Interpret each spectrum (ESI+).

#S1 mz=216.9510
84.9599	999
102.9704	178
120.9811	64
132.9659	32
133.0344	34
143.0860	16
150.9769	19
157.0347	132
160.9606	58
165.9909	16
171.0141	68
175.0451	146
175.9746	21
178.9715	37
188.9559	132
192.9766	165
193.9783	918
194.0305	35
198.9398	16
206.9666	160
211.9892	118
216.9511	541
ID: Reads as inorganic or metal-containing ion. (p = 0.80). RT = 33 s

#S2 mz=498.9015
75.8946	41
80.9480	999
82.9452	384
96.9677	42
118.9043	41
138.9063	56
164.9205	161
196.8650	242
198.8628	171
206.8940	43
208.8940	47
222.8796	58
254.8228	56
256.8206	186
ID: Reads as inorganic or metal-containing ion. (p = 0.80). RT = 36 s

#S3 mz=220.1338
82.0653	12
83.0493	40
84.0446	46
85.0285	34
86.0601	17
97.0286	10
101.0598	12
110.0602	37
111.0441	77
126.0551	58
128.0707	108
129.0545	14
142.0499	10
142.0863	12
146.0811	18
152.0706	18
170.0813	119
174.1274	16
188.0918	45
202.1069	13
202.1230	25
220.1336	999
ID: C13H18NO2+; most likely C13H17NO2 as [M+H]+. No structure assigned. (p = 0.79). RT = 41 s.
Peaks:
  220.1336 C13H18NO2+ (precursor)
  202.1230 C13H16NO+
  174.1274 C12H16N+
  152.0706 C8H10NO2+
  142.0863 C7H12NO2+
  128.0707 C6H10NO2+
  126.0551 C6H8NO2+
  111.0441 C6H7O2+
  110.0602 C6H8NO+
  101.0598 C5H9O2+
  97.0286 C5H5O2+
  86.0601 C4H8NO+
  85.0285 C4H5O2+
  84.0446 C4H6NO+
  83.0493 C5H7O+
  82.0653 C5H8N+

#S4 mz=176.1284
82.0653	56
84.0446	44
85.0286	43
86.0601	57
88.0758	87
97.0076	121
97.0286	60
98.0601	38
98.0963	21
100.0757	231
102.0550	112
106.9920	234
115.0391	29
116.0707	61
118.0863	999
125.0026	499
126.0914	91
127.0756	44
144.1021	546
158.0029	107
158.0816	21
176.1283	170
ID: C8H18NO3+; most likely C8H17NO3 as [M+H]+. No structure assigned. (p = 0.76). RT = 54 s.
Peaks:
  176.1283 C8H18NO3+ (precursor)
  144.1021 C7H14NO2+
  127.0756 C7H11O2+
  126.0914 C7H12NO+
  118.0863 C5H12NO2+
  116.0707 C5H10NO2+
  102.0550 C4H8NO2+
  100.0757 C5H10NO+
  88.0758 C4H10NO+
  86.0601 C4H8NO+
  85.0286 C4H5O2+
  84.0446 C4H6NO+
  82.0653 C5H8N+

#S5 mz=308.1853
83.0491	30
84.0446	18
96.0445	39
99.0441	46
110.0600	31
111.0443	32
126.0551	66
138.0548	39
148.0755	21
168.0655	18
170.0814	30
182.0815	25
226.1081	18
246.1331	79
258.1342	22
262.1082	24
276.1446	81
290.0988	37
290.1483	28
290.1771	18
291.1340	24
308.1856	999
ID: Small ions: 170.0814 C8H12NO3+, 168.0655 C8H10NO3+, 138.0548 C7H8NO2+, 126.0551 C6H8NO2+, 111.0443 C6H7O2+, 110.0600 C6H8NO+, 99.0441 C5H7O2+, 96.0445 C5H6NO+, 84.0446 C4H6NO+, 83.0491 C5H7O+. No formula scored well. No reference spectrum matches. RT = 119 s

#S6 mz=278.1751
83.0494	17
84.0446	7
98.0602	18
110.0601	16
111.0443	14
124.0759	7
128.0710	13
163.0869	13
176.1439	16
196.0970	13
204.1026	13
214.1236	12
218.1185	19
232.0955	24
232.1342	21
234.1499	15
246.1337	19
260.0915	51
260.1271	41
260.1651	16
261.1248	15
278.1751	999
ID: Best ion formula, uncertain: C16H24NO3+. (p = 0.73). RT = 124 s.
Peaks:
  278.1751 C16H24NO3+ (precursor)
  260.1651 C16H22NO2+
  234.1499 C14H20NO2+
  232.1342 C14H18NO2+
  218.1185 C13H16NO2+
  214.1236 C14H16NO+
  204.1026 C12H14NO2+
  196.0970 C10H14NO3+
  176.1439 C12H18N+
  128.0710 C6H10NO2+
  124.0759 C7H10NO+
  111.0443 C6H7O2+
  110.0601 C6H8NO+
  98.0602 C5H8NO+
  84.0446 C4H6NO+
  83.0494 C5H7O+

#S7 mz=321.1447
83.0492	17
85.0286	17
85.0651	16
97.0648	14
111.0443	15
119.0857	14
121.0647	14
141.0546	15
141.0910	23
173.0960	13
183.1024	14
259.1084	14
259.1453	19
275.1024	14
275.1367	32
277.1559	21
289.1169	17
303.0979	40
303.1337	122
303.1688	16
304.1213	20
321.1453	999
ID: Mass differences fit H2O to 303.1337, CO2 to 277.1559, C2H6O to 275.1024. Small ions: 141.0910 C8H13O2+, 141.0546 C7H9O3+, 121.0647 C8H9O+, 119.0857 C9H11+, 111.0443 C6H7O2+, 97.0648 C6H9O+, 85.0651 C5H9O+, 85.0286 C4H5O2+, 83.0492 C5H7O+. No formula scored well. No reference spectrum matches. RT = 139 s

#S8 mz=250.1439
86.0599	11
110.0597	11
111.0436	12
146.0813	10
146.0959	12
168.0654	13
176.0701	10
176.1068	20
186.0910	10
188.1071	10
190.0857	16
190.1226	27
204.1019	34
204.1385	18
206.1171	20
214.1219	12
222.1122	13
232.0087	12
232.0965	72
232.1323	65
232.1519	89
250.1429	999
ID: Ion formula C14H20NO3+; adduct and structure open. (p = 0.99). RT = 140 s.
Peaks:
  250.1429 C14H20NO3+ (precursor)
  222.1122 C12H16NO3+
  214.1219 C14H16NO+
  206.1171 C12H16NO2+
  204.1385 C13H18NO+
  204.1019 C12H14NO2+
  190.1226 C12H16NO+
  190.0857 C11H12NO2+
  188.1071 C12H14NO+
  186.0910 C12H12NO+
  176.1068 C11H14NO+
  176.0701 C10H10NO2+
  168.0654 C8H10NO3+
  146.0959 C10H12N+
  146.0813 C6H12NO3+
  111.0436 C6H7O2+
  110.0597 C6H8NO+
  86.0599 C4H8NO+

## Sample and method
Source given for the study: Coral reef
Material: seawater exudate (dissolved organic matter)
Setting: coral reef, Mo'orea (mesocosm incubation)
Project: IIN - Coral Reef Metabolites Moorea
Tags: GNPS, iin, coral reef, Moorea
